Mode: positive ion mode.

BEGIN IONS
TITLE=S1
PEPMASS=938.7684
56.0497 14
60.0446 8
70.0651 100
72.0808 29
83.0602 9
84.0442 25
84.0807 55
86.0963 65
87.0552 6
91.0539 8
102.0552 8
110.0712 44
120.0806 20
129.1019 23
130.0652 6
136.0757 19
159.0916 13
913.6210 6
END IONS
Small ions: 159.0916 C10H11N2+, 136.0757 C8H10NO+, 130.0652 C9H8N+, 129.1019 C6H13N2O+, 120.0806 C8H10N+, 110.0712 C5H8N3+, 102.0552 C4H8NO2+, 91.0539 C7H7+, 87.0552 C3H7N2O+, 86.0963 C5H12N+, 84.0807 C5H10N+, 84.0442 C4H6NO+, 83.0602 C4H7N2+, 72.0808 C4H10N+, 70.0651 C4H8N+, 60.0446 C2H6NO+, 56.0497 C3H6N+. No formula scored well. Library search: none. RT = 4.9 min

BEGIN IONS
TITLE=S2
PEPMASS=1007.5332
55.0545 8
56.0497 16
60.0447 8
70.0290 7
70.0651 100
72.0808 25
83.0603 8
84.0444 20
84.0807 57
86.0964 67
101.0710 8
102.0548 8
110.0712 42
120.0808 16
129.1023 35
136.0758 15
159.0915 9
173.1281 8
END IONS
Small ions: 173.1281 C8H17N2O2+, 159.0915 C10H11N2+, 136.0758 C8H10NO+, 129.1023 C6H13N2O+, 120.0808 C8H10N+, 110.0712 C5H8N3+, 102.0548 C4H8NO2+, 101.0710 C4H9N2O+, 86.0964 C5H12N+, 84.0807 C5H10N+, 84.0444 C4H6NO+, 83.0603 C4H7N2+, 72.0808 C4H10N+, 70.0651 C4H8N+, 70.0290 C3H4NO+, 60.0447 C2H6NO+, 56.0497 C3H6N+, 55.0545 C4H7+. No formula scored well. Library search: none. RT = 4.9 min

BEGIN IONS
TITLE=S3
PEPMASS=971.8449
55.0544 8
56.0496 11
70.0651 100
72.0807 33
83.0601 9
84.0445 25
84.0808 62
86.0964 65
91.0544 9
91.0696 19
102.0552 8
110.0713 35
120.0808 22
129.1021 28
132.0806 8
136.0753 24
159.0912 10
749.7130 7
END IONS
Small ions: 159.0912 C10H11N2+, 136.0753 C8H10NO+, 132.0806 C9H10N+, 129.1021 C6H13N2O+, 120.0808 C8H10N+, 110.0713 C5H8N3+, 102.0552 C4H8NO2+, 91.0544 C7H7+, 86.0964 C5H12N+, 84.0808 C5H10N+, 84.0445 C4H6NO+, 83.0601 C4H7N2+, 72.0807 C4H10N+, 70.0651 C4H8N+, 56.0496 C3H6N+, 55.0544 C4H7+. No formula scored well. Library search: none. RT = 4.9 min

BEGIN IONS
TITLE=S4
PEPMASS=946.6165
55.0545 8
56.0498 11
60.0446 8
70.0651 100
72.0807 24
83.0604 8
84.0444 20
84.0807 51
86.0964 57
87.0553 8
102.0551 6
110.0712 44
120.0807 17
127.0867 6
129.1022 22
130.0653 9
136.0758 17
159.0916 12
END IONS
Small ions: 159.0916 C10H11N2+, 136.0758 C8H10NO+, 130.0653 C9H8N+, 129.1022 C6H13N2O+, 127.0867 C6H11N2O+, 120.0807 C8H10N+, 110.0712 C5H8N3+, 102.0551 C4H8NO2+, 87.0553 C3H7N2O+, 86.0964 C5H12N+, 84.0807 C5H10N+, 84.0444 C4H6NO+, 83.0604 C4H7N2+, 72.0807 C4H10N+, 70.0651 C4H8N+, 60.0446 C2H6NO+, 56.0498 C3H6N+, 55.0545 C4H7+. No formula scored well. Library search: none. RT = 4.9 min

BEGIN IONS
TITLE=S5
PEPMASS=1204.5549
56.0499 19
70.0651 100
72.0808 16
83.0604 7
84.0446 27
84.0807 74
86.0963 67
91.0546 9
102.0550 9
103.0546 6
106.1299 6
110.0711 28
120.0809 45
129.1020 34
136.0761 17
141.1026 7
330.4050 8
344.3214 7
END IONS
Small ions: 141.1026 C7H13N2O+, 136.0761 C8H10NO+, 129.1020 C6H13N2O+, 120.0809 C8H10N+, 110.0711 C5H8N3+, 103.0546 C8H7+, 102.0550 C4H8NO2+, 91.0546 C7H7+, 86.0963 C5H12N+, 84.0807 C5H10N+, 84.0446 C4H6NO+, 83.0604 C4H7N2+, 72.0808 C4H10N+, 70.0651 C4H8N+, 56.0499 C3H6N+. No formula scored well. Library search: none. RT = 4.9 min

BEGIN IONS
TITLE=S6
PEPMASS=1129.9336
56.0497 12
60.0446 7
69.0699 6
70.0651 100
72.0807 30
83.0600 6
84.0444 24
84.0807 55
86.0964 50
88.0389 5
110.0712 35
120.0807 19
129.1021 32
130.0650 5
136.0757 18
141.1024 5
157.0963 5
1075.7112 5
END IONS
Small ions: 136.0757 C8H10NO+, 130.0650 C9H8N+, 129.1021 C6H13N2O+, 120.0807 C8H10N+, 110.0712 C5H8N3+, 86.0964 C5H12N+, 84.0807 C5H10N+, 84.0444 C4H6NO+, 83.0600 C4H7N2+, 72.0807 C4H10N+, 70.0651 C4H8N+, 69.0699 C5H9+, 60.0446 C2H6NO+, 56.0497 C3H6N+. No formula scored well. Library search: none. RT = 4.9 min

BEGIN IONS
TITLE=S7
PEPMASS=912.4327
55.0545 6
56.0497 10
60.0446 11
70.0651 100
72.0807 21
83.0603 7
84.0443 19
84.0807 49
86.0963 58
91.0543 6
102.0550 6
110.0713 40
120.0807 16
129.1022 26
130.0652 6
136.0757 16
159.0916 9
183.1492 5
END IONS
Small ions: 159.0916 C10H11N2+, 136.0757 C8H10NO+, 130.0652 C9H8N+, 129.1022 C6H13N2O+, 120.0807 C8H10N+, 110.0713 C5H8N3+, 102.0550 C4H8NO2+, 91.0543 C7H7+, 86.0963 C5H12N+, 84.0807 C5H10N+, 84.0443 C4H6NO+, 83.0603 C4H7N2+, 72.0807 C4H10N+, 70.0651 C4H8N+, 60.0446 C2H6NO+, 56.0497 C3H6N+, 55.0545 C4H7+. No formula scored well. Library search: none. RT = 4.9 min

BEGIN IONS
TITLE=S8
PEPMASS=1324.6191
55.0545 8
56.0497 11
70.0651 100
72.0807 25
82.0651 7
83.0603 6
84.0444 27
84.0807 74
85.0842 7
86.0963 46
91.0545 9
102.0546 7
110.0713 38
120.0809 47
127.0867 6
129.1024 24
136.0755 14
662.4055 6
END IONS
Small ions: 136.0755 C8H10NO+, 129.1024 C6H13N2O+, 127.0867 C6H11N2O+, 120.0809 C8H10N+, 110.0713 C5H8N3+, 102.0546 C4H8NO2+, 91.0545 C7H7+, 86.0963 C5H12N+, 84.0807 C5H10N+, 84.0444 C4H6NO+, 83.0603 C4H7N2+, 82.0651 C5H8N+, 72.0807 C4H10N+, 70.0651 C4H8N+, 56.0497 C3H6N+, 55.0545 C4H7+. No formula scored well. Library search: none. RT = 4.9 min

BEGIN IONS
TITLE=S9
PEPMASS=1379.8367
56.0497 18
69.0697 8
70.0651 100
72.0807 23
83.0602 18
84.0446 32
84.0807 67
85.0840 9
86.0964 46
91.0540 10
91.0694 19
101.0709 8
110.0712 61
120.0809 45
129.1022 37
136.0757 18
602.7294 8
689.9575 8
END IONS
Small ions: 136.0757 C8H10NO+, 129.1022 C6H13N2O+, 120.0809 C8H10N+, 110.0712 C5H8N3+, 101.0709 C4H9N2O+, 91.0540 C7H7+, 86.0964 C5H12N+, 84.0807 C5H10N+, 84.0446 C4H6NO+, 83.0602 C4H7N2+, 72.0807 C4H10N+, 70.0651 C4H8N+, 69.0697 C5H9+, 56.0497 C3H6N+. No formula scored well. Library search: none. RT = 4.9 min

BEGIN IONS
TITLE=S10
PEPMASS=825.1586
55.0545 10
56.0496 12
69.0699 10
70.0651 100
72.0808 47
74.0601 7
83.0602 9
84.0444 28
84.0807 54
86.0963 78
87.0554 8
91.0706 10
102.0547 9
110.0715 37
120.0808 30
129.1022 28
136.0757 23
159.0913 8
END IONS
Small ions: 159.0913 C10H11N2+, 136.0757 C8H10NO+, 129.1022 C6H13N2O+, 120.0808 C8H10N+, 110.0715 C5H8N3+, 102.0547 C4H8NO2+, 87.0554 C3H7N2O+, 86.0963 C5H12N+, 84.0807 C5H10N+, 84.0444 C4H6NO+, 83.0602 C4H7N2+, 74.0601 C3H8NO+, 72.0808 C4H10N+, 70.0651 C4H8N+, 69.0699 C5H9+, 56.0496 C3H6N+, 55.0545 C4H7+. No formula scored well. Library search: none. RT = 4.9 min

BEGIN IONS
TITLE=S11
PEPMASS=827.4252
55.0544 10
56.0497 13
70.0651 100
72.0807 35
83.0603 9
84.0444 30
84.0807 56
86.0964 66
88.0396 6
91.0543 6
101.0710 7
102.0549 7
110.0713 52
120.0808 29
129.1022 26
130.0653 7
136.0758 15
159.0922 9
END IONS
Small ions: 159.0922 C10H11N2+, 136.0758 C8H10NO+, 130.0653 C9H8N+, 129.1022 C6H13N2O+, 120.0808 C8H10N+, 110.0713 C5H8N3+, 102.0549 C4H8NO2+, 101.0710 C4H9N2O+, 91.0543 C7H7+, 88.0396 C3H6NO2+, 86.0964 C5H12N+, 84.0807 C5H10N+, 84.0444 C4H6NO+, 83.0603 C4H7N2+, 72.0807 C4H10N+, 70.0651 C4H8N+, 56.0497 C3H6N+, 55.0544 C4H7+. No formula scored well. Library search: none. RT = 5.0 min

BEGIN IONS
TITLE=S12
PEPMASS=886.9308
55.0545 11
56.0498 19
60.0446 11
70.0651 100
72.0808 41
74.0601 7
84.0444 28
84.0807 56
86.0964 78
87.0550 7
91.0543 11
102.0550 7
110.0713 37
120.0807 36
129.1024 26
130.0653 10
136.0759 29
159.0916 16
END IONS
Small ions: 159.0916 C10H11N2+, 136.0759 C8H10NO+, 130.0653 C9H8N+, 129.1024 C6H13N2O+, 120.0807 C8H10N+, 110.0713 C5H8N3+, 102.0550 C4H8NO2+, 91.0543 C7H7+, 87.0550 C3H7N2O+, 86.0964 C5H12N+, 84.0807 C5H10N+, 84.0444 C4H6NO+, 74.0601 C3H8NO+, 72.0808 C4H10N+, 70.0651 C4H8N+, 60.0446 C2H6NO+, 56.0498 C3H6N+, 55.0545 C4H7+. No formula scored well. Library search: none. RT = 5.0 min

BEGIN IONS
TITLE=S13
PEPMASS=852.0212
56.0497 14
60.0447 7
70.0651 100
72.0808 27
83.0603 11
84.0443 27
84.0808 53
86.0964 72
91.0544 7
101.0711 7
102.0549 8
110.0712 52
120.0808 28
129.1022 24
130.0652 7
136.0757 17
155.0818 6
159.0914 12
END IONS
Small ions: 159.0914 C10H11N2+, 155.0818 C7H11N2O2+, 136.0757 C8H10NO+, 130.0652 C9H8N+, 129.1022 C6H13N2O+, 120.0808 C8H10N+, 110.0712 C5H8N3+, 102.0549 C4H8NO2+, 101.0711 C4H9N2O+, 91.0544 C7H7+, 86.0964 C5H12N+, 84.0808 C5H10N+, 84.0443 C4H6NO+, 83.0603 C4H7N2+, 72.0808 C4H10N+, 70.0651 C4H8N+, 60.0447 C2H6NO+, 56.0497 C3H6N+. No formula scored well. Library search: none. RT = 5.0 min

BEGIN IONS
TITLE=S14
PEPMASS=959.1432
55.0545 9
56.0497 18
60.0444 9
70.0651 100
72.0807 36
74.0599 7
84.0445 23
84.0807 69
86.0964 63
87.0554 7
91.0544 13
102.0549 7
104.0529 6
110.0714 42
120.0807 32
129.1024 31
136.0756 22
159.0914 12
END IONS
Small ions: 159.0914 C10H11N2+, 136.0756 C8H10NO+, 129.1024 C6H13N2O+, 120.0807 C8H10N+, 110.0714 C5H8N3+, 102.0549 C4H8NO2+, 91.0544 C7H7+, 87.0554 C3H7N2O+, 86.0964 C5H12N+, 84.0807 C5H10N+, 84.0445 C4H6NO+, 74.0599 C3H8NO+, 72.0807 C4H10N+, 70.0651 C4H8N+, 60.0444 C2H6NO+, 56.0497 C3H6N+, 55.0545 C4H7+. No formula scored well. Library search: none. RT = 5.0 min

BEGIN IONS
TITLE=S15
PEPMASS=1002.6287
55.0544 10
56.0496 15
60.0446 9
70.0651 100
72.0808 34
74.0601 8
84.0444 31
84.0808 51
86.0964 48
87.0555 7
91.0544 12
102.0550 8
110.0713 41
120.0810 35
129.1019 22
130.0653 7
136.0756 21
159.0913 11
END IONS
Small ions: 159.0913 C10H11N2+, 136.0756 C8H10NO+, 130.0653 C9H8N+, 129.1019 C6H13N2O+, 120.0810 C8H10N+, 110.0713 C5H8N3+, 102.0550 C4H8NO2+, 91.0544 C7H7+, 87.0555 C3H7N2O+, 86.0964 C5H12N+, 84.0808 C5H10N+, 84.0444 C4H6NO+, 74.0601 C3H8NO+, 72.0808 C4H10N+, 70.0651 C4H8N+, 60.0446 C2H6NO+, 56.0496 C3H6N+, 55.0544 C4H7+. No formula scored well. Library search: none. RT = 5.0 min

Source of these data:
Organism: Mus musculus
Instrument: Q Exactive
Extract: 70% methanol
Material: cecum
Dataset: BAAT knockout mouse metabolome
MassIVE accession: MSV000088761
